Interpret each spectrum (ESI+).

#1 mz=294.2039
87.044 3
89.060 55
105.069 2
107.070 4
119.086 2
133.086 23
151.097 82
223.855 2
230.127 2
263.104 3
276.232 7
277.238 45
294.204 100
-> Best ion formula, uncertain: C15H29NNaO3+. (p = 0.63). It comes off at 580 s.
Annotated peaks: m/z 87.044 C4H7O2+ | m/z 107.070 C4H11O3+ | m/z 294.204 precursor

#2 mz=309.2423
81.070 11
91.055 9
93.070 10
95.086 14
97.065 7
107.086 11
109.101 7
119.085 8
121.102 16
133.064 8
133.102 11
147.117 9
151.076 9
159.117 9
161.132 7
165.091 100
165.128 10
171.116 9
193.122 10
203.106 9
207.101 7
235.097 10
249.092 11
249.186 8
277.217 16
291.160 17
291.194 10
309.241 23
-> Best ion formula, uncertain: C19H33O3+. (p = 0.77). It comes off at 583 s.
Annotated peaks: m/z 81.070 C6H9+ | m/z 91.055 C7H7+ | m/z 93.070 C7H9+ | m/z 95.086 C7H11+ | m/z 97.065 C6H9O+ | m/z 107.086 C8H11+ | m/z 109.101 C8H13+ | m/z 119.085 C9H11+ | m/z 121.102 C9H13+ | m/z 133.064 C9H9O+ | m/z 133.102 C10H13+ | m/z 147.117 C11H15+ | m/z 151.076 C9H11O2+ | m/z 159.117 C12H15+ | m/z 161.132 C12H17+ | m/z 165.091 C10H13O2+ | m/z 165.128 C11H17O+ | m/z 193.122 C12H17O2+ | m/z 277.217 C18H29O2+ (CH4O lost) | m/z 309.241 precursor

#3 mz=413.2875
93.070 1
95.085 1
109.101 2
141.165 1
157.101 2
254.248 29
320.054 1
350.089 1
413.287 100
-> Low-mass fragments fit 157.101 C12H13+, 109.101 C8H13+. It comes off at 584 s.

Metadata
Source given for the study: environmental samples
Acquired on: Q Exactive
Extract: solid phase extraction (PPL), methanol
Material: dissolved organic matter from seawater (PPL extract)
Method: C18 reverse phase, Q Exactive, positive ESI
Title: Lab ETNP 2017 and 2018
